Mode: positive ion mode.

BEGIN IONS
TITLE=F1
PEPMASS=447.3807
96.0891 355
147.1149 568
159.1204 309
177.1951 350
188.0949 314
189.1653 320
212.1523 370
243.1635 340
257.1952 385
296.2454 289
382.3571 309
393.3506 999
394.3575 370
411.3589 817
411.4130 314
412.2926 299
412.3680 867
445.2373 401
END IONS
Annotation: Ion formula probably C29H51O3+. This scan alone may not settle the call. Much of the strong signal is not assigned to this ion. It comes off at 531 s.

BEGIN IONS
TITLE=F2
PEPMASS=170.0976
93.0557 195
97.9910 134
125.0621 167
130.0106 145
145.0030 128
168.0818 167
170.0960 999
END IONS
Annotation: Ion formula probably C12H12N+. It comes off at 342 s.

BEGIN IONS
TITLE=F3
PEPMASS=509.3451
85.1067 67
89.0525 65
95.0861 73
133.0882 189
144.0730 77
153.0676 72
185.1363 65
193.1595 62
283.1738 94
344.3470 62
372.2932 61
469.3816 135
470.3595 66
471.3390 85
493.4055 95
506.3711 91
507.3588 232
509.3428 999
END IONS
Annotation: Fragments with one fitting formula: 95.0861 C7H11+. Formula: undetermined. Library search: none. It comes off at 469 s.

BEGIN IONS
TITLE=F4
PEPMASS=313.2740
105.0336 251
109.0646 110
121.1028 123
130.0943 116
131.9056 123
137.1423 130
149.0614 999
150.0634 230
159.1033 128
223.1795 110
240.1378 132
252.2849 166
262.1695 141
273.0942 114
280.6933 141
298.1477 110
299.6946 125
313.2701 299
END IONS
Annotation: Ion formula probably C19H37O3+. Much of the strong signal is not assigned to this ion. It comes off at 440 s.

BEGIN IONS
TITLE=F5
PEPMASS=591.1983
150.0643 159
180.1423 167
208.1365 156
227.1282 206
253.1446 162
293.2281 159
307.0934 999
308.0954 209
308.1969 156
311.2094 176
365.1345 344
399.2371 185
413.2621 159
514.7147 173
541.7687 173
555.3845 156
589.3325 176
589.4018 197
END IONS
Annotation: The ion is C34H32NaO8+. This ion alone may not settle the call. Much of the strong signal is not assigned to this ion. It comes off at 362 s.

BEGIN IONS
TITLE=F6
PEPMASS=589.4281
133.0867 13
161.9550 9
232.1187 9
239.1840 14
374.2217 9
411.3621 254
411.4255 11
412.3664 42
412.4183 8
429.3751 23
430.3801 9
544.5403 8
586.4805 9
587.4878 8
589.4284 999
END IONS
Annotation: C30H62NaO9+; most likely C30H62O9 as [M+Na]+. No structure assigned. This ion alone may not settle the call. It comes off at 444 s.
Peaks:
589.4284 = C30H62NaO9+ (precursor)
429.3751 = C29H49O2+
133.0867 = C6H13O3+

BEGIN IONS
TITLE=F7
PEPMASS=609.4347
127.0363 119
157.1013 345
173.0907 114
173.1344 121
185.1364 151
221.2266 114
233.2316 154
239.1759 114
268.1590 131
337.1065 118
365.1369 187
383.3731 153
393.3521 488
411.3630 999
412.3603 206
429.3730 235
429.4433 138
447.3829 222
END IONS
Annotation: Ion formula probably C35H61O8+. This scan alone may not settle the call. Much of the strong signal is not assigned to this ion. It comes off at 457 s.

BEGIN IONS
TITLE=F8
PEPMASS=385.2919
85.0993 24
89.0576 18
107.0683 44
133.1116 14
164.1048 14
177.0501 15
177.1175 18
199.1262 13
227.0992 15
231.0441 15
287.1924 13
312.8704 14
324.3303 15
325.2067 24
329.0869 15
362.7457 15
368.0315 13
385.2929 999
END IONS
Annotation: Formula: undetermined. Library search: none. It comes off at 407 s.

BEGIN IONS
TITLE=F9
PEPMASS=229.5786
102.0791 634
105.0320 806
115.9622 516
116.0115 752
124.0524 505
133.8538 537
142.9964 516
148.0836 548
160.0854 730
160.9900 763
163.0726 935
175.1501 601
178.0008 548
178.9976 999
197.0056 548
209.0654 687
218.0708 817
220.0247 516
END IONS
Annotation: Formula: undetermined. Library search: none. It comes off at 383 s.

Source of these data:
Organism: Homo sapiens
MS platform: maXis (Bruker Daltonics maXis series)
Preparation in this study: Stool swab extraction in 96-well plates; C18 reversed-phase LC-MS/MS, positive mode, maXis QTOF.
Study design: Human stool samples were profiled to compare high and low biomass swab and extraction approaches by LC-MS/MS. Runs include a dilution series of a stool sample and plate-based swab extractions.
Material: human stool
Dataset: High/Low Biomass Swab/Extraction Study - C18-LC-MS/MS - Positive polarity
Keywords: HighBiomass, LowBiomass
MassIVE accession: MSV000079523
